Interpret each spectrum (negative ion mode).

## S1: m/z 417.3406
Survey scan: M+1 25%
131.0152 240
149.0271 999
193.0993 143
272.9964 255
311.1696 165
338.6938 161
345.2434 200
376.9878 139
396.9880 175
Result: Ranked ion formulas (unconfirmed): C24H49O3S- (33% of fragment height). Retention 17.4 min. CE 30.

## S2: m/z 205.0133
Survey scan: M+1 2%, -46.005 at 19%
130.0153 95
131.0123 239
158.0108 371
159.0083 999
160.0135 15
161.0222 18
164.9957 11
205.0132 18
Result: Ion formula probably C10H5O5-. Another ion of the same compound would help confirm this. Retention 17.5 min. CE 30.

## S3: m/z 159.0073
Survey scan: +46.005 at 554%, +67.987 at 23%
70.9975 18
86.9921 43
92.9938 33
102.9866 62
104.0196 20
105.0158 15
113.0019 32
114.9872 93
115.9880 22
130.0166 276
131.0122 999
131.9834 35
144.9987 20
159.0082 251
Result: C9H3O3-; most likely C9H4O3 as [M-H]-. No structure assigned. Retention 17.6 min. CE 30.

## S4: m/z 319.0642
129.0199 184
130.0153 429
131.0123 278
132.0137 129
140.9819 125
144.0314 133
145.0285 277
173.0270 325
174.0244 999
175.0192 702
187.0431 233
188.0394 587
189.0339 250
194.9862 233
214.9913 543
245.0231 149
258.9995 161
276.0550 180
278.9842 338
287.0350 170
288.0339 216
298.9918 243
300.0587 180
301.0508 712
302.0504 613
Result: Mass differences fit H2O to 301.0508, CH4O to 287.0350, HNCO to 276.0550. Retention 17.6 min. CE 30.

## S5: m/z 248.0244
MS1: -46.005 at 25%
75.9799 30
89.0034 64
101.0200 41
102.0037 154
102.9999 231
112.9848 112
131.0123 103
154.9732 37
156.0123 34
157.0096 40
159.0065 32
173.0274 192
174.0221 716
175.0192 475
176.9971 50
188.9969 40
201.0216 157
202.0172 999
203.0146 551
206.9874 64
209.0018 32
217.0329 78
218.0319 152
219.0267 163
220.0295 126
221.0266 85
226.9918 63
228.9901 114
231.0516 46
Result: Mass differences fit CH2O2 to 202.0172, C2H2O3 to 174.0221. Retention 17.5 min. CE 30.

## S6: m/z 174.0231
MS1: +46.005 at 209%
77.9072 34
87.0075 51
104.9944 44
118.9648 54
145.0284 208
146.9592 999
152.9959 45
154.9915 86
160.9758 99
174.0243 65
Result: Likely inorganic or metal-containing ion. Retention 17.5 min. CE 30.

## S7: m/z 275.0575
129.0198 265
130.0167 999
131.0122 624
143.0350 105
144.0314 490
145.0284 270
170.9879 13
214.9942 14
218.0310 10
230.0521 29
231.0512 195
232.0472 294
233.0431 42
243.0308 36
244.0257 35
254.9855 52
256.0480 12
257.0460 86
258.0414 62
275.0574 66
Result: Likely nickel adduct ion: NiC12H15N3O-. Retention 17.5 min. CE 30.

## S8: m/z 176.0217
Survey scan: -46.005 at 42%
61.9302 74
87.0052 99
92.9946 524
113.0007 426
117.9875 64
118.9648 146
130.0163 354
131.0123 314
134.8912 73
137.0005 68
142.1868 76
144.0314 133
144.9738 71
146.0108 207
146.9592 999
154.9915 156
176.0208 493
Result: Mass differences fit CH2O to 146.0108, CH2O2 to 130.0163. Retention 17.5 min. CE 30.

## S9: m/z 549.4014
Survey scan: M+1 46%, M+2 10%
108.9952 185
340.9875 264
363.7072 222
414.1268 207
503.3904 999 C28H55O7- (CH2O2 lost)
Result: Ion formula probably C29H57O9-. Retention 17.5 min. CE 30.

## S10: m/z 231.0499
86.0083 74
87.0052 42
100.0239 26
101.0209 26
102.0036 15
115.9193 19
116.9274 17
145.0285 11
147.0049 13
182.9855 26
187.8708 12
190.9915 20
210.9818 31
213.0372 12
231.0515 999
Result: Likely magnesium adduct ion: MgC10H8N4Na-. Retention 17.4 min. CE 30.

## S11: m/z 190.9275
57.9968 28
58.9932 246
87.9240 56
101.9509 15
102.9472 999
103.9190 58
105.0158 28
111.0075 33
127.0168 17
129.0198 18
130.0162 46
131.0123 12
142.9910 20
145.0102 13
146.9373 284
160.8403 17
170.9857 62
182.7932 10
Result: Likely inorganic or metal-containing ion. Retention 17.4 min. CE 30.

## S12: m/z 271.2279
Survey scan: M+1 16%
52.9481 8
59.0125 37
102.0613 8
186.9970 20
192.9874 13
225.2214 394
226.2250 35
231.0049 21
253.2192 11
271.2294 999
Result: Mass differences fit CH2O2 to 225.2214. Ranked ion formulas (unconfirmed): C16H31O3- (37% of fragment height). If C16H31O3-: fragment formulas: 225.2214 C15H29O-, 59.0125 C2H3O2-. Retention 17.6 min. CE 30.

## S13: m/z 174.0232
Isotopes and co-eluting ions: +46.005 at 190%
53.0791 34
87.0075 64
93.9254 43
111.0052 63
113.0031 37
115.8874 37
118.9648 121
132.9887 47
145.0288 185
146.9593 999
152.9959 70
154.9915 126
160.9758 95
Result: Likely inorganic or metal-containing ion. Retention 17.6 min. CE 30.

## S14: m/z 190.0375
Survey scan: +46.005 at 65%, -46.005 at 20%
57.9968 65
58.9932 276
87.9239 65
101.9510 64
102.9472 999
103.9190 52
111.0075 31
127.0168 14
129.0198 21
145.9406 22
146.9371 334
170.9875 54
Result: Likely inorganic or metal-containing ion. Retention 17.4 min. CE 30.

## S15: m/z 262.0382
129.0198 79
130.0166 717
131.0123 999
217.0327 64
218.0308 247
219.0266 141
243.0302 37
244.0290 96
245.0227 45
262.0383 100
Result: Likely metal adduct ion. Retention 17.5 min. CE 30.

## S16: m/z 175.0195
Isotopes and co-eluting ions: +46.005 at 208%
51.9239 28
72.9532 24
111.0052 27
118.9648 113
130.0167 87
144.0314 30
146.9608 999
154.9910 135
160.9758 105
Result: Likely inorganic or metal-containing ion. Retention 17.4 min. CE 30.

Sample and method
Source: Homo sapiens
MS platform: Agilent 6545 QTOF
Sample: genotype: control (empty vector); extract: 80% methanol; strain: MDA-MB-231; material: breast cancer cells; chromatography: Reversed phase; Agilent InfityLab Poroshell 120 SB-C18 (100 x 2.1mm, 2.7um)
Data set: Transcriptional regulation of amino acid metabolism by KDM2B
